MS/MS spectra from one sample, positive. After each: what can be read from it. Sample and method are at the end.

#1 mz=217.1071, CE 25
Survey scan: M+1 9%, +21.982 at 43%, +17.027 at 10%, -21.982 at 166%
>20% | 111.0441 [C6H7O2+] 151.9404 153.9368 155.0701 [C8H11O3+ loss of C2H6O2] 173.0807 [C8H13O4+ loss of C2H4O] 202.0777 217.1061 [C10H17O5+ precursor]
<20% | 129.0547 [C6H9O3+ loss of C4H8O2] 130.9902 135.9255 154.1789 171.9478 175.9533 178.0297
-> Tentatively Lactone G (AA-DEG), O=C1CCCCC(=O)OCCOCCO1 (C10H16O5, [M+H]+). Estimated probability 0.62. It comes off at 818 s.
Structure candidates for C10H16O5 [M+H]+, most likely first: 0.62 Lactone G (AA-DEG), O=C1CCCCC(=O)OCCOCCO1; 0.38 none of these

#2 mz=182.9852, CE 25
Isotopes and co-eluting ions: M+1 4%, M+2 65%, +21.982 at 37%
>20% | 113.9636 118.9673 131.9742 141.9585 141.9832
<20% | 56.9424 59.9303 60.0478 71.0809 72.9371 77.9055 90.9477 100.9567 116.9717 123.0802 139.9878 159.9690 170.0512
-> Reads as inorganic or metal-containing ion. Estimated probability 0.80. It comes off at 822 s.

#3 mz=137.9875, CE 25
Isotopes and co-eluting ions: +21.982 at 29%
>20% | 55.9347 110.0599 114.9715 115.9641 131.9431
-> Reads as inorganic or metal-containing ion. Estimated probability 0.80. It comes off at 823 s.

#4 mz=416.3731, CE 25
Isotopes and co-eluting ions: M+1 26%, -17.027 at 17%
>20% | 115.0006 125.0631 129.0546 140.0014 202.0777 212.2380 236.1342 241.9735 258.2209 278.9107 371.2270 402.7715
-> Tentative composition C24H50NO4+. Much of the strong signal is not assigned to this ion. It comes off at 822 s.

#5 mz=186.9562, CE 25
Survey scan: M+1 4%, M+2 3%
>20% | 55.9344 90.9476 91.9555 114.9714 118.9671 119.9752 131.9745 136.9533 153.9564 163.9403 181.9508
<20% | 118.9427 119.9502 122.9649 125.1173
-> Reads as inorganic or metal-containing ion. Estimated probability 0.80. It comes off at 820 s.

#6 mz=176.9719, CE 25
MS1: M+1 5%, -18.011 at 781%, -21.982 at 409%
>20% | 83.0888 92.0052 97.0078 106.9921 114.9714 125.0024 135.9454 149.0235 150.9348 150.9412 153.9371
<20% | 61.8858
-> Reads as inorganic or metal-containing ion. Estimated probability 0.80. It comes off at 829 s.

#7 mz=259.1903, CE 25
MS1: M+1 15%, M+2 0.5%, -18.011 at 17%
>20% | 71.0856 [C5H11+] 101.0597 [C5H9O2+] 111.0440 [C6H7O2+] 129.0546 [C6H9O3+] 147.0651 [C6H11O4+] 194.9408 217.9568
<20% | 57.0699 [C4H9+] 57.9829 69.0337 [C4H5O+] 135.0815 166.9457 173.9661 202.0777 202.0940 212.9510 235.8703
-> Likely Mono(2-ethylhexyl) adipate, CCCCC(CC)COC(=O)CCCCC(=O)O or a close isomer (C14H26O4, [M+H]+). Class: Fatty Acyls. Estimated probability 0.79. It comes off at 820 s.
Structure candidates for C14H26O4 [M+H]+, most likely first: 0.19 Mono(2-ethylhexyl) adipate, CCCCC(CC)COC(=O)CCCCC(=O)O; 0.04 Diisobutyl adipate, CC(C)COC(=O)CCCCC(=O)OCC(C)C; 0.77 none of these

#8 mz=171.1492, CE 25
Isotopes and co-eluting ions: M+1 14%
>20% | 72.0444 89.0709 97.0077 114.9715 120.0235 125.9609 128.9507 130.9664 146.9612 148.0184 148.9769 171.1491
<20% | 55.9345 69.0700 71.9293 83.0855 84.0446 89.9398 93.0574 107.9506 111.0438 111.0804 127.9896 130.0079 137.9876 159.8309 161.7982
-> Tentative composition C9H19N2O+. Much of the strong signal is not assigned to this ion. It comes off at 832 s.

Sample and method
Organism or sample type: Homo sapiens
Mass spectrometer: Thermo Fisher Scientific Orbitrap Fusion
Material: breast milk
Extract: methanol
Clinical group: maternal vitamin D sufficient (25-D >45 ng/mL)
Sample: chromatography: Reversed phase; Phenomenex Luna C18 (100 mm x 1 mm, 3-micron, 100 angstrom Pore); vitamin d status: High; sample source: Maternal Breast Milk MS Ionization
Data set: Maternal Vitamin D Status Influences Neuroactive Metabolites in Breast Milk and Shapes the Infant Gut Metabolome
